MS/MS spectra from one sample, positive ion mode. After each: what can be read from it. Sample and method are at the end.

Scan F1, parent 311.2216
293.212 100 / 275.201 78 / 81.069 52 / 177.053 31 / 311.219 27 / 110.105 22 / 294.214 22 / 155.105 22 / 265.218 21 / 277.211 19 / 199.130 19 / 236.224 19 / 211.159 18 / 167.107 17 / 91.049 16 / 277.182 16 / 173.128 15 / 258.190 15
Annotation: C18H31O4+; most likely C18H30O4 as [M+H]+. No structure assigned. Much of the strong signal is not assigned to this ion. It comes off at 4.6 min.

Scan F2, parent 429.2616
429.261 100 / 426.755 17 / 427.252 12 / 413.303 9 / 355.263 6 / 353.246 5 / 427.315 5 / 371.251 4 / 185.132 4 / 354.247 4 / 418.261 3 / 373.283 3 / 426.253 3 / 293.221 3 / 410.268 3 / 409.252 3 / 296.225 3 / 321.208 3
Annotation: Tentative composition C24H38NaO5+. It comes off at 5.1 min.

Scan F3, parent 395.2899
395.289 100 (C22H39N2O4+ (precursor)) / 377.279 40 (C22H37N2O3+ (H2O lost)) / 378.281 9 / 359.269 9 (C22H35N2O2+ (2 H2O lost)) / 87.092 6 (C4H11N2+) / 273.186 5 / 393.208 4 / 330.243 3 (C21H32NO2+ (CH7NO2 lost)) / 255.173 3 / 393.316 3 / 86.095 3 / 360.256 3 (C22H34NO3+ (H2O + NH3 lost)) / 189.089 2 / 175.077 2 / 180.105 2 / 147.080 2 (C10H11O+) / 361.255 2 / 175.153 2
Annotation: C22H39N2O4+; most likely C22H38N2O4 as [M+H]+. No structure assigned. This scan alone may not settle the call. It comes off at 4.9 min.

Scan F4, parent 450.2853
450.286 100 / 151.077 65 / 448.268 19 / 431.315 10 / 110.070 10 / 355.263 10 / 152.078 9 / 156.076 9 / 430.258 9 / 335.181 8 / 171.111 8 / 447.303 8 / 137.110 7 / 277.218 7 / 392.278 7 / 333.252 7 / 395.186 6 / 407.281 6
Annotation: Tentative composition C25H40NO6+. It comes off at 4.7 min.

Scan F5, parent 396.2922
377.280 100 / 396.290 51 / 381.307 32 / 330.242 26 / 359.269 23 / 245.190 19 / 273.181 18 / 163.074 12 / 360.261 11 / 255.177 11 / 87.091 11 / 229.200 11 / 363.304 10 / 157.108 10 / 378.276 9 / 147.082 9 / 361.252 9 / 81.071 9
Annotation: Fragments with one fitting formula: 87.091 C4H11N2+, 81.071 C6H9+. It comes off at 5.0 min.

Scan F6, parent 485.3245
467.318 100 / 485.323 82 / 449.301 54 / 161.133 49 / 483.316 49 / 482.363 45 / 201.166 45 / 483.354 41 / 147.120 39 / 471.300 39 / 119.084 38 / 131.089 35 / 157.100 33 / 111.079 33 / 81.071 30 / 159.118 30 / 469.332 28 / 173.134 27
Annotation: Fragments with one fitting formula: 173.134 C13H17+, 161.133 C12H17+, 159.118 C12H15+, 81.071 C6H9+. It comes off at 5.1 min.

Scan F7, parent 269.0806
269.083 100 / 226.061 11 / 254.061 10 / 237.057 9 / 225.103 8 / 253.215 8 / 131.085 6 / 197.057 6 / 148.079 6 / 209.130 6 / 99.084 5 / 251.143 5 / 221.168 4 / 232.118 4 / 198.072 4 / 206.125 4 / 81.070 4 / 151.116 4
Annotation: Ion formula C16H13O4+; adduct and structure open. It comes off at 5.0 min.

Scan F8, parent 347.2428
293.211 100 (C18H29O3+ (3 H2O lost)) / 311.223 95 (C18H31O4+ (2 H2O lost)) / 275.201 27 (C18H27O2+ (H8O4 lost)) / 294.214 15 / 312.225 14 / 276.203 10 / 135.120 9 / 265.213 7 / 313.230 5 / 177.128 5 (C12H17O+) / 345.174 5 / 147.119 5 / 109.102 4 (C8H13+) / 149.097 4 (C10H13O+) / 139.114 4 / 145.100 4 / 173.124 4 / 83.088 4
Annotation: C18H35O6+; most likely C18H34O6 as [M+H]+. No structure assigned. This scan alone may not settle the call. It comes off at 4.6 min.
Chance of each structure for C18H34O6 [M+H]+: Phloionic acid, O=C(O)CCCCCCCC(O)C(O)CCCCCCCC(=O)O, p=39%; something else, p=61%

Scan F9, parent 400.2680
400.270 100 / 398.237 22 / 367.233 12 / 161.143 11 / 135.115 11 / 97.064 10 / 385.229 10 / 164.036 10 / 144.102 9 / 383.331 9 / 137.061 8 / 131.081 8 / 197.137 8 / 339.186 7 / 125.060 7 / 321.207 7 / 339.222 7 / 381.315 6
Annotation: Tentative composition C21H38NO6+. This scan alone may not settle the call. It comes off at 4.5 min.

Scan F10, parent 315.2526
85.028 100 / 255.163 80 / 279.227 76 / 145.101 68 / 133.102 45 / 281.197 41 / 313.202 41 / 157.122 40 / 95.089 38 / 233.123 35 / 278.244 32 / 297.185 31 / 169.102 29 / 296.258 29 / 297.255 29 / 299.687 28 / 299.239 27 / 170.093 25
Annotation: Tentative composition C18H35O4+. It comes off at 4.7 min.

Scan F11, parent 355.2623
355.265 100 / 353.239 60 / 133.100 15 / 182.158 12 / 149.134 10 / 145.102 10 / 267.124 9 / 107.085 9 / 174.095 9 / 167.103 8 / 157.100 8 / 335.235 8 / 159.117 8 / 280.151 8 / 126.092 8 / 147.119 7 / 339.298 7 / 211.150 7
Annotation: Ion formula C24H35O2+; adduct and structure open. This scan alone may not settle the call. It comes off at 5.0 min.

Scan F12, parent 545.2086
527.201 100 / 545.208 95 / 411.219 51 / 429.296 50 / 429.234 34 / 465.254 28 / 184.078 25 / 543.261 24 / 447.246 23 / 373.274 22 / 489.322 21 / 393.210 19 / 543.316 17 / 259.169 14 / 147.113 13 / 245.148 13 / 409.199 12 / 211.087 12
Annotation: Precursor loses H2O to 527.201, SO3 to 465.254. Fragments with one fitting formula: 147.113 C6H15N2O2+. It comes off at 4.6 min.

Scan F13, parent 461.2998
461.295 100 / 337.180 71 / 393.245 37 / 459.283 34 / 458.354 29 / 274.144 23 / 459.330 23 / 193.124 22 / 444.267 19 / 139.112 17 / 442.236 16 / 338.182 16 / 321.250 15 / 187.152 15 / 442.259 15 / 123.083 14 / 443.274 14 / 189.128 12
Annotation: Fragments with one fitting formula: 139.112 C9H15O+. It comes off at 5.3 min.

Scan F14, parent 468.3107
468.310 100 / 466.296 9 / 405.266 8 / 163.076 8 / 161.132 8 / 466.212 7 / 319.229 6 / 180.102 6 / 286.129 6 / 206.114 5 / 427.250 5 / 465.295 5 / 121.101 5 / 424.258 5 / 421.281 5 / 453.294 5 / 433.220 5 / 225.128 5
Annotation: Tentative composition C29H42NO4+. The call may need more than this one scan. It comes off at 4.9 min.

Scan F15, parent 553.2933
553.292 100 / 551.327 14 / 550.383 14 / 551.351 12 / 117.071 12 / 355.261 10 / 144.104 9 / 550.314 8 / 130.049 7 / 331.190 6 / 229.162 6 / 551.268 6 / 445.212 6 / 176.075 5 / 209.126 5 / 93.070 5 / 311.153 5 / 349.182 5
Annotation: Fragments with one fitting formula: 117.071 C9H9+, 93.070 C7H9+. It comes off at 5.1 min.

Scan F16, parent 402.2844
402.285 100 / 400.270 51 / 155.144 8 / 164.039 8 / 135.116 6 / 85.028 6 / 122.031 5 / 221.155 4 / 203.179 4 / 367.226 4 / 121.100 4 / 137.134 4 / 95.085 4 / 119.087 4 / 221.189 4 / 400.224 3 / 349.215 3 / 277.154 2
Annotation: Ion formula C21H40NO6+; adduct and structure open. This scan alone may not settle the call. It comes off at 4.7 min.

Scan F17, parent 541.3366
355.262 100 / 373.274 94 (C24H37O3+) / 391.283 71 (C24H39O4+) / 356.268 20 / 374.280 18 / 337.252 16 / 429.300 14 (C27H41O4+) / 392.287 12 / 159.117 8 (C12H15+) / 207.138 6 (C13H19O2+) / 213.166 5 / 161.132 5 (C12H17+) / 199.147 5 / 343.263 5 (C23H35O2+) / 375.281 5 / 145.101 5 (C11H13+) / 149.135 4 / 338.255 4
Annotation: C29H49O9+; most likely C29H48O9 as [M+H]+. No structure assigned. Class: Steroids and steroid derivatives. It comes off at 4.7 min.

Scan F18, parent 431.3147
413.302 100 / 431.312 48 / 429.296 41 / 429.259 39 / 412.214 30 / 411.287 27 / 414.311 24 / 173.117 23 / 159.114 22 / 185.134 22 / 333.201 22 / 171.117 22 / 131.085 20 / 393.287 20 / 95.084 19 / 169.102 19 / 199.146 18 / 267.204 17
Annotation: Ion formula C27H43O4+; adduct and structure open. This scan alone may not settle the call. It comes off at 5.0 min.

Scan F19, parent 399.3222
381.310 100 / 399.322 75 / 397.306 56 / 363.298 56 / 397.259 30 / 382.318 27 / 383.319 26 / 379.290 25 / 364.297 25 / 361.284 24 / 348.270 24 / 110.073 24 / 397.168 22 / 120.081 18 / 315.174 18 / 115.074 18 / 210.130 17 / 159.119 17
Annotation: Tentative composition C22H43N2O4+. This scan alone may not settle the call. It comes off at 5.1 min.

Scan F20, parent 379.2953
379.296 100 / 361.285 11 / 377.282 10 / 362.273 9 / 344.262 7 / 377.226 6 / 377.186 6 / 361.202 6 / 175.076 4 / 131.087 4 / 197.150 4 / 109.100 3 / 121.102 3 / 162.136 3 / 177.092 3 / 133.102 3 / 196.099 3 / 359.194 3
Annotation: Tentative composition C22H39N2O3+. It comes off at 4.9 min.

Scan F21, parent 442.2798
177.055 100 (C10H9O3+) / 442.277 45 (C23H40NO7+ (precursor)) / 145.029 36 (C9H5O2+) / 130.049 36 (C5H8NO3+) / 148.060 31 (C5H10NO4+) / 142.028 29 / 308.066 15 / 440.316 14 / 439.192 13 / 422.254 13 / 133.033 10 / 337.245 10 / 440.255 9 / 293.046 9 / 277.217 9 (C18H29O2+) / 423.219 9 / 424.280 9 / 137.094 8
Annotation: Tentative composition C23H40NO7+. It comes off at 4.9 min.

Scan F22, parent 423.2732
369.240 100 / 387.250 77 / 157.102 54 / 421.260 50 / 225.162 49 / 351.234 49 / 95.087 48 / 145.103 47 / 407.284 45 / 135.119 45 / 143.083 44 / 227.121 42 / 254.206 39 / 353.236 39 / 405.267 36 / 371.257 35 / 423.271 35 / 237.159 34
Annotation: Ion formula C24H39O6+; adduct and structure open. This scan alone may not settle the call. It comes off at 4.7 min.

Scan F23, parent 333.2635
297.242 100 (C18H33O3+ (2 H2O lost)) / 279.233 95 (C18H31O2+ (3 H2O lost)) / 123.117 29 (C9H15+) / 280.235 23 / 95.086 18 (C7H11+) / 298.245 17 / 109.099 14 / 147.116 13 / 164.040 12 / 308.154 11 / 137.130 11 / 262.226 11 / 79.054 10 (C6H7+) / 189.162 10 / 122.027 8 / 135.121 8 / 261.221 8 (C18H29O+ (H8O4 lost)) / 149.098 8
Annotation: Ion formula C18H37O5+; adduct and structure open. This scan alone may not settle the call. It comes off at 4.8 min.
Chance of each structure for C18H36O5 [M+H]+: Isophloionolic acid, O=C(O)CCCCCCCC(O)C(O)CCCCCCCCO, p=11%; 9,10,12-trihydroxyoctadecanoic acid, CCCCCCC(O)CC(O)C(O)CCCCCCCC(=O)O, p=4%; 9,10,13-trihydroxystearic acid, CCCCCC(O)CCC(O)C(O)CCCCCCCC(=O)O, p=3%; something else, p=82%

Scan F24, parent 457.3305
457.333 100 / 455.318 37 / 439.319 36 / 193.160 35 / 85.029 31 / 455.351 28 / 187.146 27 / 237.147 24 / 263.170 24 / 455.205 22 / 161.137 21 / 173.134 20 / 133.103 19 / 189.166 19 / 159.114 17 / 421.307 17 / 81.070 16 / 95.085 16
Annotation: Tentative composition C29H45O4+. It comes off at 4.9 min.

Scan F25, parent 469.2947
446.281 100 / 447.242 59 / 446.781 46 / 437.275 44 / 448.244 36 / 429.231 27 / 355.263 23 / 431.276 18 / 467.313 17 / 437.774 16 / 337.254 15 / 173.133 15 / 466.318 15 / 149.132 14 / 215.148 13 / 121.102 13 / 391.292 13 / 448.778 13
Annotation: Tentative composition C29H41O5+. This ion alone may not settle the call. Much of the strong signal is not assigned to this ion. It comes off at 5.3 min.

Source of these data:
Organism or sample type: Mus musculus
Instrument: maXis
Preparation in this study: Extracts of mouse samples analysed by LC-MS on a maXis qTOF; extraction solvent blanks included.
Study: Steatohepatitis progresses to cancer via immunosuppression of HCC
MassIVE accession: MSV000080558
